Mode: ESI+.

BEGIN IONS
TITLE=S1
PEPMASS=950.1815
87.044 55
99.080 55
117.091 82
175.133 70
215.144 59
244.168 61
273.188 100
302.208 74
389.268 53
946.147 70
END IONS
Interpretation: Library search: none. No formula scored well. Small ions: 87.044 C4H7O2+. RT 589 s.

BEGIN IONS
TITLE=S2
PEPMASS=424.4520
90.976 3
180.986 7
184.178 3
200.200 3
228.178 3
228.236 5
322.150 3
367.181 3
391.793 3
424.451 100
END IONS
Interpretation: Tentative composition C28H58NO+. This scan alone may not settle the call. RT 595 s.

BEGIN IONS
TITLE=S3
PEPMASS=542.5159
240.271 9
252.266 17 C17H34N+
270.279 53 C17H36NO+
272.264 13
282.279 7 C18H36NO+
506.497 10 C33H64NO2+ (2 H2O lost)
524.507 73 C33H66NO3+ (H2O lost)
525.506 46
540.438 8
542.515 100 C33H68NO4+ precursor
END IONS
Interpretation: A weak lead: Cer 33:0;O3, C33H67NO4, [M+H]+. Confidence 0.68. RT 565 s.

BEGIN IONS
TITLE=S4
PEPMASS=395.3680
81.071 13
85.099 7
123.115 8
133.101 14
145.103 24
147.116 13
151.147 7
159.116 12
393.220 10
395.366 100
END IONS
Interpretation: Tentative composition C29H47+. RT 557 s.

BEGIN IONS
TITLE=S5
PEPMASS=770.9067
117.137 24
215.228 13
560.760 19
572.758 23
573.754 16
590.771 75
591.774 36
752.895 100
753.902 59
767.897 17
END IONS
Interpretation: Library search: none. No formula scored well. Precursor loses H2O to 752.895. Small ions: 117.137 C6H17N2+. RT 575 s.

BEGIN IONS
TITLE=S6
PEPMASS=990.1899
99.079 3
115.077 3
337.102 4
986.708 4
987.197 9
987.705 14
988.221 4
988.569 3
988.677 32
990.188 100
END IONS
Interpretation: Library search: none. No formula scored well. Small ions: 115.077 C6H11O2+. RT 595 s.

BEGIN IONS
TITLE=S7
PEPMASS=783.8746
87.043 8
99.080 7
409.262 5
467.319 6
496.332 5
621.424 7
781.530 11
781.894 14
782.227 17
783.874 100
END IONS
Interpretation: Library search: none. No formula scored well. Small ions: 87.043 C4H7O2+. RT 586 s.

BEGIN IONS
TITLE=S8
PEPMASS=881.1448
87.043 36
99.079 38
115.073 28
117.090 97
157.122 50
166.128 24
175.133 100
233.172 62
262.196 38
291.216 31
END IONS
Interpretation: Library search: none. No formula scored well. Small ions: 87.043 C4H7O2+. RT 560 s.

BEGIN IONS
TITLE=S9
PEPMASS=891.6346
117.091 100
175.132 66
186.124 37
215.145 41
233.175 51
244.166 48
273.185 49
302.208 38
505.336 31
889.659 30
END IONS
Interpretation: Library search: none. No formula scored well. RT 559 s.

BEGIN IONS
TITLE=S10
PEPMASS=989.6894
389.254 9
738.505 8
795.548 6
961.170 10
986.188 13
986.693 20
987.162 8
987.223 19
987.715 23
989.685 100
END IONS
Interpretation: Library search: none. No formula scored well. RT 593 s.

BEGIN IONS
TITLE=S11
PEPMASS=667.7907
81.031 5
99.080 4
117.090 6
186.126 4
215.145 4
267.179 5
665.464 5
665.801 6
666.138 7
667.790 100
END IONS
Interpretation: Reads as inorganic or metal-containing ion. This scan alone may not settle the call. Confidence 0.78. RT 597 s.

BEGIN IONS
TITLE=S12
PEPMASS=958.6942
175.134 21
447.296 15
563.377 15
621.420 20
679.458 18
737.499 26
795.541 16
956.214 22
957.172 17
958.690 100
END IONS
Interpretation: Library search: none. No formula scored well. RT 583 s.

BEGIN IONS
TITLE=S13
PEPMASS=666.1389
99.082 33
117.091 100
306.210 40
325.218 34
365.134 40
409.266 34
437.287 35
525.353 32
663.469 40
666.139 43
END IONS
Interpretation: Reads as inorganic or metal-containing ion. This scan alone may not settle the call. Confidence 0.78. RT 596 s.

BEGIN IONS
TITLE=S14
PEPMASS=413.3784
97.063 11 C6H9O+
109.066 16 C7H9O+
111.116 3 C8H15+
123.115 2 C9H15+
163.111 2 C11H15O+
256.219 2
395.363 3 C29H47+ (H2O lost)
396.373 2
411.363 4
413.378 100 C29H49O+ precursor
END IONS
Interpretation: Tentative composition C29H49O+. Confidence 0.83. RT 592 s.
Structure candidates for C29H48O [M+H]+, most likely first: CC(C)CCCC(C)C1CCC2C3C(CCC12C)C1(C)CCC(=O)C=C1CC3(C)C, p=9% | CC(C)C(C)CCC(C)C1CCC2C3C(C)CC4=CC(=O)CCC4(C)C3CCC12C, p=8% | other, p=83%

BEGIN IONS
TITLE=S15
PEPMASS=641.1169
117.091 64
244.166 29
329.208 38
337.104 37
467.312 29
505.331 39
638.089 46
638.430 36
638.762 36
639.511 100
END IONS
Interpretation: Tentative composition C30H25O16+. This scan alone may not settle the call. Some main peaks are unassigned, so the spectrum may be mixed. RT 584 s.

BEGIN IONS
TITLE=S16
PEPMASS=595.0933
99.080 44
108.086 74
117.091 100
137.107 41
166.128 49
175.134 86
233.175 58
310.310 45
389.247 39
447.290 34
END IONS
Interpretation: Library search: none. No formula scored well. Small ions: 137.107 C8H13N2+. RT 560 s.

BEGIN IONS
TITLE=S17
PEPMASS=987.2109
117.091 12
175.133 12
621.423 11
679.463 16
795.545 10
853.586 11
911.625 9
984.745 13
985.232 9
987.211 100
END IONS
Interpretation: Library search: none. No formula scored well. RT 598 s.

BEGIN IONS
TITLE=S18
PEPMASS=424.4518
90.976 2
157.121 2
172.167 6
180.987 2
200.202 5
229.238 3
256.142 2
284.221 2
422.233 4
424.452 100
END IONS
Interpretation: Tentative composition C28H58NO+. This scan alone may not settle the call. RT 597 s.

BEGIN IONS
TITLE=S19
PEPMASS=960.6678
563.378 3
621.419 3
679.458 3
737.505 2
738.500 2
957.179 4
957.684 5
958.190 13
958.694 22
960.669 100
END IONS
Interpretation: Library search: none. No formula scored well. RT 582 s.

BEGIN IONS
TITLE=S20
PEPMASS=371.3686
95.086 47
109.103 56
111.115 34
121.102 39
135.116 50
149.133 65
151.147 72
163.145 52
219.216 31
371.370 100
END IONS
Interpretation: Composition C27H47+; not identified further. This scan alone may not settle the call. RT 590 s.

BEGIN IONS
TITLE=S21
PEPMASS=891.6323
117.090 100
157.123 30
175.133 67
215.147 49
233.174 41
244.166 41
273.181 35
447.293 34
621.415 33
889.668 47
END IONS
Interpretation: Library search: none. No formula scored well. Small ions: 157.123 C9H17O2+. RT 556 s.

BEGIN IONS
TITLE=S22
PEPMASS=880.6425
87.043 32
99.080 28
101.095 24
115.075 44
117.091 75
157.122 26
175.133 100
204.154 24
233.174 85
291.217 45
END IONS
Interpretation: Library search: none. No formula scored well. Small ions: 87.043 C4H7O2+. RT 561 s.

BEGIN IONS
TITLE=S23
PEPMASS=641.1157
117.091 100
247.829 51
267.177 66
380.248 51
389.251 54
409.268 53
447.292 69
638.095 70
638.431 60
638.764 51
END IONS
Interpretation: Tentative composition C30H25O16+. This scan alone may not settle the call. Some main peaks are unassigned, so the spectrum may be mixed. RT 586 s.

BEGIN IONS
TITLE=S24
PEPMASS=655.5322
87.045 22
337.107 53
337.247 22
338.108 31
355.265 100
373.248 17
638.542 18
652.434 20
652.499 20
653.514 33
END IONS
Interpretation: Composition C42H71O5+; not identified further. This scan alone may not settle the call. RT 593 s.

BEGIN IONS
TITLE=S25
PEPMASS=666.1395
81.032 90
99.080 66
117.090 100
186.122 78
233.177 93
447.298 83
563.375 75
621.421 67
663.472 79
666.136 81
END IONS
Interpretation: Reads as inorganic or metal-containing ion. This scan alone may not settle the call. Confidence 0.78. RT 597 s.

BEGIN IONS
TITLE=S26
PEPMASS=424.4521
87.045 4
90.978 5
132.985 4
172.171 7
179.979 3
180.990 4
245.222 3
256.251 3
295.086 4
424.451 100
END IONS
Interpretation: Tentative composition C28H58NO+. This scan alone may not settle the call. RT 598 s.

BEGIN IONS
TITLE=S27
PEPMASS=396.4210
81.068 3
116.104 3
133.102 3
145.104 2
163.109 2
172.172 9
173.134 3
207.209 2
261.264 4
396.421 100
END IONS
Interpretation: Tentative composition C26H54NO+. This scan alone may not settle the call. RT 562 s.

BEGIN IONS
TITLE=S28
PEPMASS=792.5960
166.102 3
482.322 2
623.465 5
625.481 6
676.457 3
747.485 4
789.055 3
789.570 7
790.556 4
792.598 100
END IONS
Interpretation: Composition C44H83NNaO9+; not identified further. This ion alone may not settle the call. RT 580 s.

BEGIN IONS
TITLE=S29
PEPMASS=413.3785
83.048 3 C5H7O+
97.064 24 C6H9O+
109.066 27 C7H9O+
109.104 3
123.078 5
147.114 4
149.132 4 C11H17+
255.201 4
411.358 4
413.378 100 C29H49O+ precursor
END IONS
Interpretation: Tentative composition C29H49O+. Confidence 0.79. RT 591 s.
Structure candidates for C29H48O [M+H]+, most likely first: CC(C)CCCC(C)C1CCC2C3C(CCC12C)C1(C)CCC(=O)C=C1CC3(C)C, p=9% | CCC(CCCCC1CCC2C3CCC4=CC(=O)CCC4(C)C3CCC12C)C(C)C, p=4% | other, p=87%

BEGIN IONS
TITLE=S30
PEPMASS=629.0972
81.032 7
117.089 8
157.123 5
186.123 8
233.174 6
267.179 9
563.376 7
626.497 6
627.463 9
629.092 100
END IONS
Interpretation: Reads as inorganic or metal-containing ion. This scan alone may not settle the call. Confidence 0.68. RT 570 s.

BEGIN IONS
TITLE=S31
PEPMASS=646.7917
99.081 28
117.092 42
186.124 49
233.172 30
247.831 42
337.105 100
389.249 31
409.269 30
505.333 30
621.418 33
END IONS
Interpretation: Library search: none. No formula scored well. Small ions: 117.092 C6H13O2+, 99.081 C6H11O+. RT 585 s.

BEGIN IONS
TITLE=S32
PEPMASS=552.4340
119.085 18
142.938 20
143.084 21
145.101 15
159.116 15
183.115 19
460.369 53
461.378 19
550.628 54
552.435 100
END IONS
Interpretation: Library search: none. No formula scored well. Small ions: 145.101 C11H13+. RT 586 s.

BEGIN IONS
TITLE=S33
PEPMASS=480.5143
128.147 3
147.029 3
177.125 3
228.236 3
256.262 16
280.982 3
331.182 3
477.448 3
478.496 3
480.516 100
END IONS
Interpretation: Tentative composition C32H66NO+. RT 566 s.

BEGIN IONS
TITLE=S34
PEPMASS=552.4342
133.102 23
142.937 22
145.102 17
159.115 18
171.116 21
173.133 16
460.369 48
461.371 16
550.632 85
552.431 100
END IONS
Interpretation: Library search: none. No formula scored well. Small ions: 173.133 C13H17+, 145.102 C11H13+. RT 587 s.

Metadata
Species: Homo sapiens
Mass spectrometer: maXis
Study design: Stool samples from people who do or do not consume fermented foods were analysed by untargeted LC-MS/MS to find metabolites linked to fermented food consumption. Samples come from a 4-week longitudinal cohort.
Material: feces
Study: Danone fermentation study
Accession: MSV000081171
